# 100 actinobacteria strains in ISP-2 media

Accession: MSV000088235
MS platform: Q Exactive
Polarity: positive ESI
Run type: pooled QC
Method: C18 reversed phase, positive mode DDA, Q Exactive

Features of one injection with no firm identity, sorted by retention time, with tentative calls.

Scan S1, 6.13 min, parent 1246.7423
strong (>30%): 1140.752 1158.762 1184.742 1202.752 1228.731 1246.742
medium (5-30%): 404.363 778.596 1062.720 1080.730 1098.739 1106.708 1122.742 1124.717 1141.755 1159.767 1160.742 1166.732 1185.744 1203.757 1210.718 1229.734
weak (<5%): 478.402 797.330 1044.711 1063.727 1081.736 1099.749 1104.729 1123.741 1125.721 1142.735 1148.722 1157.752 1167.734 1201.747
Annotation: Tentative composition C62H108N3O22+. Another ion of the same compound would help confirm this.
Peaks: 404.363 C25H46N3O+; 1062.720 C58H100N3O14+; 1080.730 C58H102N3O15+; 1122.742 C60H104N3O16+; 1140.752 C60H106N3O17+; 1142.735 C59H104N3O18+; 1158.762 C60H108N3O18+ (C2O4 lost); 1160.742 C59H106N3O19+ (C3H2O3 lost); 1166.732 C61H104N3O18+ (CH4O4 lost); 1184.742 C61H106N3O19+ (CH2O3 lost); 1202.752 C61H108N3O20+ (CO2 lost); 1210.718 C62H104N3O20+ (2 H2O lost); 1228.731 C62H106N3O21+ (H2O lost); 1246.742 C62H108N3O22+ (precursor)

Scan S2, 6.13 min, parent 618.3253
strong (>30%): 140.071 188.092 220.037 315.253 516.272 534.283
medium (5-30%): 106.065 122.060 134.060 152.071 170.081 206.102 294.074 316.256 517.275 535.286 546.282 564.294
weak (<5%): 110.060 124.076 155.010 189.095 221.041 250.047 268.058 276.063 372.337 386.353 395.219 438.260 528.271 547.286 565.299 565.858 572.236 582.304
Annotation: Ranked ion formulas (unconfirmed): C31H49NNaO10+, score 0.21. Losses from the precursor: 3 H2O to 564.294. Fragments with one fitting formula: 170.081 C8H12NO3+, 152.071 C8H10NO2+, 140.071 C7H10NO2+, 122.060 C7H8NO+, 106.065 C7H8N+.

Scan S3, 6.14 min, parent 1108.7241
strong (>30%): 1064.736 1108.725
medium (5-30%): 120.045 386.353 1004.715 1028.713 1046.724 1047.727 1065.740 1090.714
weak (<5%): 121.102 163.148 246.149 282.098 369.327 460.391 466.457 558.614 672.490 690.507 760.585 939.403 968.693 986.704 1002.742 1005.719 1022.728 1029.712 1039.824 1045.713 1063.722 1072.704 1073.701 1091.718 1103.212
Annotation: Losses from the precursor: H2O to 1090.714, CO2 to 1064.736.

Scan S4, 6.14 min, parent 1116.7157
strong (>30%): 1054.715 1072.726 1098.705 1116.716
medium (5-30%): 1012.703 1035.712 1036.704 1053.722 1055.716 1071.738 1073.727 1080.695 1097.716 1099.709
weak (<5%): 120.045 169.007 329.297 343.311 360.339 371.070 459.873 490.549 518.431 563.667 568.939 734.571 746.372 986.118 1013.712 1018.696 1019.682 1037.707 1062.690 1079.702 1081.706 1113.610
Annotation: Losses from the precursor: H2O to 1098.705, 2 H2O to 1080.695, CO2 to 1072.726.

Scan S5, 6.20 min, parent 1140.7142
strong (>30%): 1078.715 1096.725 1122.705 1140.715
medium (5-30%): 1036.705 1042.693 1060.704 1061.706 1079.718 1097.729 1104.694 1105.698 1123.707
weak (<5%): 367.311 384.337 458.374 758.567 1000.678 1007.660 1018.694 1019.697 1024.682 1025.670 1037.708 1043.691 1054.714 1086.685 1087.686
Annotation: Losses from the precursor: H2O to 1122.705, 2 H2O to 1104.694, CO2 to 1096.725.

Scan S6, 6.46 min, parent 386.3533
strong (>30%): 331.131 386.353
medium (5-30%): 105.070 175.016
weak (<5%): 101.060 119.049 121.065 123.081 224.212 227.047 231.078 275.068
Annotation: Fragments with one fitting formula: 121.065 C8H9O+, 105.070 C8H9+.

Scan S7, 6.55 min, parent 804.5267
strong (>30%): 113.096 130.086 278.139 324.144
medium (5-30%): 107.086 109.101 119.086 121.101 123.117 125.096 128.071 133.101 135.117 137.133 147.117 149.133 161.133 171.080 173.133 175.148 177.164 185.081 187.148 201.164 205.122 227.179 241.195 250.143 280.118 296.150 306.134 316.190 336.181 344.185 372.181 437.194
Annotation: Tentative composition C45H74NO11+.
Peaks: 107.086 C8H11+; 109.101 C8H13+; 113.096 C7H13O+; 119.086 C9H11+; 121.101 C9H13+; 123.117 C9H15+; 125.096 C8H13O+; 128.071 C6H10NO2+; 130.086 C6H12NO2+; 133.101 C10H13+; 135.117 C10H15+; 137.133 C10H17+; 147.117 C11H15+; 149.133 C11H17+; 161.133 C12H17+; 171.080 C12H11O+; 173.133 C13H17+; 175.148 C13H19+; 177.164 C13H21+; 185.081 C9H13O4+; 187.148 C14H19+; 201.164 C15H21+; 205.122 C13H17O2+; 227.179 C17H23+; 241.195 C18H25+; 250.143 C14H20NO3+; 278.139 C15H20NO4+; 280.118 C14H18NO5+; 296.150 C15H22NO5+; 306.134 C16H20NO5+; 316.190 C19H26NO3+; 324.144 C16H22NO6+; 336.181 C18H26NO5+; 344.185 C20H26NO4+; 372.181 C21H26NO5+

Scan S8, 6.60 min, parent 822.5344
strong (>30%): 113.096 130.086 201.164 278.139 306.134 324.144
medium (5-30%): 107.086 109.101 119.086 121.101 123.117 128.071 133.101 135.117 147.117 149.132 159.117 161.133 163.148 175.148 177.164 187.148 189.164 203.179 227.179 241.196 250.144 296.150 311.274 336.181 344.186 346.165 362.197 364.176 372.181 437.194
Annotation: Tentative composition C45H76NO12+.
Candidates for C45H75NO12 [M+H]+, with the chance of each: Meridamycin, CCC1=CCC(C(C)=CC(C)C(C)O)OC(=O)C2CCCCN2C(=O)C(=O)C2(O)OC(CCC2C)CC(O)C(C)C(O)CC(O)CC(O)C(C)=CC(C)CC(C)C1O 0.16; not listed 0.84
Peaks: 107.086 C8H11+; 109.101 C8H13+; 113.096 C7H13O+; 119.086 C9H11+; 121.101 C9H13+; 123.117 C9H15+; 128.071 C6H10NO2+; 130.086 C6H12NO2+; 133.101 C10H13+; 135.117 C10H15+; 147.117 C11H15+; 149.132 C11H17+; 159.117 C12H15+; 161.133 C12H17+; 163.148 C12H19+; 175.148 C13H19+; 177.164 C13H21+; 187.148 C14H19+; 189.164 C14H21+; 201.164 C15H21+; 203.179 C15H23+; 227.179 C17H23+; 241.196 C18H25+; 250.144 C14H20NO3+; 278.139 C15H20NO4+; 296.150 C15H22NO5+; 306.134 C16H20NO5+; 311.274 C23H35+; 324.144 C16H22NO6+; 336.181 C18H26NO5+; 344.186 C20H26NO4+; 346.165 C19H24NO5+; 362.197 C20H28NO5+; 364.176 C19H26NO6+; 372.181 C21H26NO5+

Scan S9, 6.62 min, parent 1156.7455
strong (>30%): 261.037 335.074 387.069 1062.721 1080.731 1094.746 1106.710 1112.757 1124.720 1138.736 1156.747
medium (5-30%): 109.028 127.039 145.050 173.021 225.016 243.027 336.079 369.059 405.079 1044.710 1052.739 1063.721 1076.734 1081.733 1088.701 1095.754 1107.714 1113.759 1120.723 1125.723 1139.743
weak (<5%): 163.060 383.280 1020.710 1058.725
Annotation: C60H106N3O18+; most likely C60H105N3O18 as [M+H]+. No structure assigned. A better scan would help confirm this.
Peaks: 109.028 C6H5O2+; 127.039 C6H7O3+; 145.050 C6H9O4+; 163.060 C6H11O5+; 261.037 C11H7N3O5+•; 383.280 C22H39O5+; 1020.710 C56H98N3O13+; 1044.710 C58H98N3O13+; 1052.739 C57H102N3O14+; 1058.725 C59H100N3O13+ (CH6O5 lost); 1062.721 C58H100N3O14+ (C2H6O4 lost); 1076.734 C59H102N3O14+ (CH4O4 lost); 1080.731 C58H102N3O15+ (C2H4O3 lost); 1088.701 C59H98N3O15+ (CH8O3 lost); 1094.746 C59H104N3O15+ (CH2O3 lost); 1106.710 C59H100N3O16+ (CH6O2 lost); 1112.757 C59H106N3O16+ (CO2 lost); 1120.723 C60H102N3O16+ (2 H2O lost); 1124.720 C59H102N3O17+ (CH4O lost); 1138.736 C60H104N3O17+ (H2O lost); 1156.747 C60H106N3O18+ (precursor)

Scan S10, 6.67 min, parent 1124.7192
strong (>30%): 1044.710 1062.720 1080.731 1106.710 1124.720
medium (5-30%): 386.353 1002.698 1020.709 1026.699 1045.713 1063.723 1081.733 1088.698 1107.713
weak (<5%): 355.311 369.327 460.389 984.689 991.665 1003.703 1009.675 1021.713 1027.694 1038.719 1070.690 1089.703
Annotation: C59H102N3O17+; most likely C59H101N3O17 as [M+H]+. No structure assigned.
Peaks: 386.353 C25H44N3+; 1002.698 C56H96N3O12+; 1020.709 C56H98N3O13+; 1026.699 C58H96N3O12+ (CH6O5 lost); 1044.710 C58H98N3O13+ (CH4O4 lost); 1062.720 C58H100N3O14+ (CH2O3 lost); 1080.731 C58H102N3O15+ (CO2 lost); 1088.698 C59H98N3O15+ (2 H2O lost); 1106.710 C59H100N3O16+ (H2O lost); 1124.720 C59H102N3O17+ (precursor)

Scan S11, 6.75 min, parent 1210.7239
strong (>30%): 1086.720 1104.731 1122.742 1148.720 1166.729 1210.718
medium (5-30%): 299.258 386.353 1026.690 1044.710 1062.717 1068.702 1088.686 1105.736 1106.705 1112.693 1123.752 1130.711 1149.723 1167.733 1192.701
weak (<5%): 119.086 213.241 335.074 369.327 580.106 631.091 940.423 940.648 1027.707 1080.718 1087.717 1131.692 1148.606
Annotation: Tentative composition C62H104N3O20+. Another ion of the same compound would help confirm this.
Peaks: 299.258 C18H35O3+; 369.327 C25H41N2+; 386.353 C25H44N3+; 1044.710 C58H98N3O13+; 1086.720 C60H100N3O14+; 1104.731 C60H102N3O15+; 1122.742 C60H104N3O16+ (C2O4 lost); 1130.711 C61H100N3O16+ (CH4O4 lost); 1148.720 C61H102N3O17+ (CH2O3 lost); 1166.729 C61H104N3O18+ (CO2 lost); 1210.718 C62H104N3O20+ (precursor)

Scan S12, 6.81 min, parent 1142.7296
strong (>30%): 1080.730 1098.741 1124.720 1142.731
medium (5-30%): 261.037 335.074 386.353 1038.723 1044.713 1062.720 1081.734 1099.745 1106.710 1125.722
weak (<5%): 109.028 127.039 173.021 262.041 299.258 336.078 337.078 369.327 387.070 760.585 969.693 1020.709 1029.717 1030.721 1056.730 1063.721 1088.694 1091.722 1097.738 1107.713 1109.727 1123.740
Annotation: Tentatively Niphimycin, CNC(=N)NCCCC=CCCCC(C)CC(C)C1OC(=O)C(C)C(O)C=CC(C)C(O)CC(O)C(C)C(O)CCC(C)C(O)CC2(O)OC(CC(OC(=O)CC(=O)O)CC(O)CC(O)C(C)C(O)C=CC=CC1C)CC(O)C2O or a related isomer (C59H103N3O18, [M+H]+). Likely class: Macrolides and analogues.
Candidates for C59H103N3O18 [M+H]+, with the chance of each: Niphimycin, CNC(=N)NCCCC=CCCCC(C)CC(C)C1OC(=O)C(C)C(O)C=CC(C)C(O)CC(O)C(C)C(O)CCC(C)C(O)CC2(O)OC(CC(OC(=O)CC(=O)O)CC(O)CC(O)C(C)C(O)C=CC=CC1C)CC(O)C2O 0.25; Scopafungin, CC(CCCC=CCCCN(C)C(=N)N)CC(C)C1OC(=O)C(C)C(O)C=CC(C)C(O)C(C)C(O)C(C)C(O)CCCC(O)CC2(O)OC(CC(OC(=O)CC(=O)O)CC(O)CC(O)C(C)C(O)C=CC=CC1C)CC(O)C2O 0.21; niphimycin C, CN=C(N)NCCCC=CCCCC(C)CC(C)C1OC(=O)C(C)C(O)C=CC(C)C(O)CC(O)C(C)C(O)CCC(C)C(O)CC2(O)OC(CC(O)CC(OC(=O)CC(=O)O)CC(O)C(C)C(O)C=CC=CC1C)CC(O)C2O 0.11; not listed 0.43
Peaks: 299.258 C18H35O3+; 386.353 C25H44N3+; 1020.709 C56H98N3O13+; 1038.723 C56H100N3O14+; 1062.720 C58H100N3O14+ (CH4O4 lost); 1080.730 C58H102N3O15+ (CH2O3 lost); 1098.741 C58H104N3O16+ (CO2 lost); 1106.710 C59H100N3O16+ (2 H2O lost); 1124.720 C59H102N3O17+ (H2O lost); 1142.731 C59H104N3O18+ (precursor)

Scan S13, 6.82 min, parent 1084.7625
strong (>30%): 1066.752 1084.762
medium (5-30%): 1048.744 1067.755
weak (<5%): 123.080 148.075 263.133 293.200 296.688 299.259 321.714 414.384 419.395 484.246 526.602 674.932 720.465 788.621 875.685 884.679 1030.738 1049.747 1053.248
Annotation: Losses from the precursor: H2O to 1066.752, 2 H2O to 1048.744.

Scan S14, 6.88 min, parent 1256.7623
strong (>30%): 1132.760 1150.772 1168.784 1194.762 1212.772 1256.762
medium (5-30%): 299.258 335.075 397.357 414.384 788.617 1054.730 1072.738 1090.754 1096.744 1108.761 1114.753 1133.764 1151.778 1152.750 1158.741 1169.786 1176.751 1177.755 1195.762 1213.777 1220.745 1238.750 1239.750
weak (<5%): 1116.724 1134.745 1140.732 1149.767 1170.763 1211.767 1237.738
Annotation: Losses from the precursor: H2O to 1238.750, CO2 to 1212.772.

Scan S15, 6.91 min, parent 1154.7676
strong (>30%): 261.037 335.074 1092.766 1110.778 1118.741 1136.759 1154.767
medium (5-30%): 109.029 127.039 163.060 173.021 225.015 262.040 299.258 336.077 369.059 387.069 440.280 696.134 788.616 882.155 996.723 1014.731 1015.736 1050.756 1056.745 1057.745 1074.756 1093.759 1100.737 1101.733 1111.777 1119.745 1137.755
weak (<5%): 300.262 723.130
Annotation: Losses from the precursor: H2O to 1136.759, CO2 to 1110.778, 3 H2O to 1100.737. Fragments with one fitting formula: 163.060 C6H11O5+, 127.039 C6H7O3+, 109.029 C6H5O2+.

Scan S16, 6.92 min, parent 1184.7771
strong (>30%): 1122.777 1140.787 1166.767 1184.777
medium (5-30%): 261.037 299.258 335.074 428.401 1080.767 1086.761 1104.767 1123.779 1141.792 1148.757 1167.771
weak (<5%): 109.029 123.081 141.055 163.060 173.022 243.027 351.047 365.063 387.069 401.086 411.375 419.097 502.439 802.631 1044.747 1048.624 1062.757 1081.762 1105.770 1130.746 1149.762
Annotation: Losses from the precursor: H2O to 1166.767, 2 H2O to 1148.757, CO2 to 1140.787.
